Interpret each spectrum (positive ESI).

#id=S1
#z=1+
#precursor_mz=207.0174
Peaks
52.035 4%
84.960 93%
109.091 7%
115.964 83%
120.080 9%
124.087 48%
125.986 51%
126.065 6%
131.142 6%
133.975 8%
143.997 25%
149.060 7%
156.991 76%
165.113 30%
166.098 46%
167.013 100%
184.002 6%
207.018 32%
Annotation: Reads as inorganic or metal-containing ion. This scan alone may not settle the call. RT 5.0 min.

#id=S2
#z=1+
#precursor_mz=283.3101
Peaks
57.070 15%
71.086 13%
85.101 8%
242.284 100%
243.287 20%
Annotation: Formula candidates: C18H39N2+, score 0.65. Top candidate: [M+H]+ of C18H38N2. Assuming C18H39N2+: fragment formulas: 242.284 C16H36N+, 85.101 C6H13+, 71.086 C5H11+, 57.070 C4H9+. RT 5.1 min.

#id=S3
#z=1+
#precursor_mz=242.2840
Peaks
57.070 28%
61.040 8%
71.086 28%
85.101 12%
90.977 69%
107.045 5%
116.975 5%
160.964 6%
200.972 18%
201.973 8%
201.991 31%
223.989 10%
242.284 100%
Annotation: The ion is C16H36N+. This scan alone may not settle the call. RT 5.1 min.

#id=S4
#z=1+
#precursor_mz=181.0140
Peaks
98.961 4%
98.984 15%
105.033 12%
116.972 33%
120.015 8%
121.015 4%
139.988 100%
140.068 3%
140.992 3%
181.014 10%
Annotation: Probably not a sample metabolite as such: nickel adduct ion, NiC6H9N3+. RT 5.1 min.

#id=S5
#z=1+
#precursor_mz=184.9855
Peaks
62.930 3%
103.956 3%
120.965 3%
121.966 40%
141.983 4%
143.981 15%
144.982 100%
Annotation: Reads as inorganic or metal-containing ion. RT 5.2 min.

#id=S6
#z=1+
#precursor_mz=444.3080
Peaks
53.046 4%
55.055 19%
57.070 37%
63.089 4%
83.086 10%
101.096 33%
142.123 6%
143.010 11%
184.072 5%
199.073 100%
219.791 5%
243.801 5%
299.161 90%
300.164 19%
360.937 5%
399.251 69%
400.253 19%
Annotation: Ion C20H47NO7P+, likely [M+NH4]+ of C20H43O7P; structure open. RT 5.2 min.
Assigned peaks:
- 55.055 C4H7+
- 57.070 C4H9+
- 83.086 C6H11+
- 101.096 C6H13O+
- 143.010 C2H8O5P+
- 199.073 C6H16O5P+
- 299.161 C12H28O6P+
- 399.251 C18H40O7P+ (loss of C2H7N)

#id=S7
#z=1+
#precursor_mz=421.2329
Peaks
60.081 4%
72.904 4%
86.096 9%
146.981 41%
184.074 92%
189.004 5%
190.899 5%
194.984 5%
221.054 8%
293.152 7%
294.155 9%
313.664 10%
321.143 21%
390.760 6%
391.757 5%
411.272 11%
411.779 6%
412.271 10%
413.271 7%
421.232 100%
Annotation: Formula candidates: C18H39NaO7P+, score 0.44. RT 5.2 min.

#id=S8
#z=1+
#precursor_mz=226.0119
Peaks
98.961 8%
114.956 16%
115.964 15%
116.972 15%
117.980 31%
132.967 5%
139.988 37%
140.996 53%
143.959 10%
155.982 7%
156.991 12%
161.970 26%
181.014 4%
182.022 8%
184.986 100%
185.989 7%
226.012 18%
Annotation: Reads as inorganic or metal-containing ion. RT 5.3 min.

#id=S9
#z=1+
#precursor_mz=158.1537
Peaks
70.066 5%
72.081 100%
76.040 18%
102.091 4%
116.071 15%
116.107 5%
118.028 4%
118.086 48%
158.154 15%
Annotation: Ion C9H20NO+, likely [M+H]+ of C9H19NO; structure open. RT 5.3 min.
Assigned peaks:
- 70.066 C4H8N+ (loss of C5H12O)
- 72.081 C4H10N+ (loss of C5H10O)
- 116.107 C6H14NO+ (loss of C3H6)
- 158.154 C9H20NO+ (precursor)

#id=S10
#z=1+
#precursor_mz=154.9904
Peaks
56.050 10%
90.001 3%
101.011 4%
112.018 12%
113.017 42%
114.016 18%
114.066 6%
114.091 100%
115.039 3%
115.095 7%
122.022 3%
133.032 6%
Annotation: Unassigned. RT 5.3 min.

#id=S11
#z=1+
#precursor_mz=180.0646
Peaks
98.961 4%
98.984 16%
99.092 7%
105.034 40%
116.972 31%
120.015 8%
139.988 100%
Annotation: The ion is C9H10NO3+. Much of the strong signal is not assigned to this ion. RT 5.4 min.

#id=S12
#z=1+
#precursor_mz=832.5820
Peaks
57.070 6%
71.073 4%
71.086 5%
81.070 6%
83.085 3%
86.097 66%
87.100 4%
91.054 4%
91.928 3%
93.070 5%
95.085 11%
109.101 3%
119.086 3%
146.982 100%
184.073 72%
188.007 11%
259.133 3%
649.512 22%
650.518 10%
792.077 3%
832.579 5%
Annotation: Ion C46H84NNaO8P+, likely [M+Na]+ of C46H84NO8P; structure open. RT 5.4 min.
Assigned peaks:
- 57.070 C4H9+
- 71.086 C5H11+
- 81.070 C6H9+
- 86.097 C5H12N+
- 91.054 C7H7+
- 93.070 C7H9+
- 95.085 C7H11+
- 146.982 C2H5NaO4P+
- 832.579 C46H84NNaO8P+ (precursor)

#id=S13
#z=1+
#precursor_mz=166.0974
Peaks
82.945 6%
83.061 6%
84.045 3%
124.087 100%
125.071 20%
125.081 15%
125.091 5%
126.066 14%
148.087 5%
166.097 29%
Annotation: Ion C8H12N3O+, likely [M+H]+ of C8H11N3O; structure open. RT 5.4 min.
Assigned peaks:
- 83.061 C4H7N2+ (loss of C4H5NO)
- 124.087 C6H10N3+ (loss of C2H2O)
- 125.071 C6H9N2O+ (loss of C2H3N)
- 126.066 C5H8N3O+ (loss of C3H4)
- 148.087 C8H10N3+ (loss of H2O)
- 166.097 C8H12N3O+ (precursor)
Chance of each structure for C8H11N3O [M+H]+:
- 0.09 N-(2,5-dimethylpyrimidin-4-yl)acetamide, CC(=O)Nc1nc(C)ncc1C (in silico)
- 0.04 CC(=O)Nc1cnc(C)nc1C (in silico)
- 0.04 CC(=O)Nc1nc(C)cnc1C (in silico)
- 0.83 something else

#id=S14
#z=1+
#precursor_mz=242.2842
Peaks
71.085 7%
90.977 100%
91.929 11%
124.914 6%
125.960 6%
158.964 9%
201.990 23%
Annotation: Tentative composition C16H36N+. Much of the strong signal is not assigned to this ion. RT 5.5 min.

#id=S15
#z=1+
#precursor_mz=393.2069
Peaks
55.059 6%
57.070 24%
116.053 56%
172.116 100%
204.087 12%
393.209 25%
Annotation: Ion C18H37N2OS3+, likely [M+H]+ of C18H36N2OS3; structure open. RT 5.7 min.
Assigned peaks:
- 57.070 C4H9+
- 116.053 C5H10NS+
- 172.116 C9H18NS+
- 204.087 C9H18NS2+
- 393.209 C18H37N2OS3+ (precursor)
Chance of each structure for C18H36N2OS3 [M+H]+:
- 0.16 CCCCN(CCCC)C(=O)SSC(=S)N(CCCC)CCCC (in silico)
- 0.03 CCCCN(CCCC)C(=S)S(=O)C(=S)N(CCCC)CCCC (in silico)
- 0.81 something else

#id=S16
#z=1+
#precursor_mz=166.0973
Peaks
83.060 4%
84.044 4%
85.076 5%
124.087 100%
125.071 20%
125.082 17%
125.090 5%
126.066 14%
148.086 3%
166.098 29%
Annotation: Ion C8H12N3O+, likely [M+H]+ of C8H11N3O; structure open. RT 5.8 min.
Assigned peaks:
- 85.076 C4H9N2+ (loss of C4H3NO)
- 124.087 C6H10N3+ (loss of C2H2O)
- 125.071 C6H9N2O+ (loss of C2H3N)
- 126.066 C5H8N3O+ (loss of C3H4)
- 166.098 C8H12N3O+ (precursor)
Chance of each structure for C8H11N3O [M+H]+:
- 0.09 N-(2,5-dimethylpyrimidin-4-yl)acetamide, CC(=O)Nc1nc(C)ncc1C (in silico)
- 0.04 CC(=O)Nc1cnc(C)nc1C (in silico)
- 0.04 CC(=O)Nc1nc(C)cnc1C (in silico)
- 0.83 something else

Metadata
Acquired on: Q Exactive
Method: C18 RP-UHPLC, Q Exactive, positive mode
Run type: blank
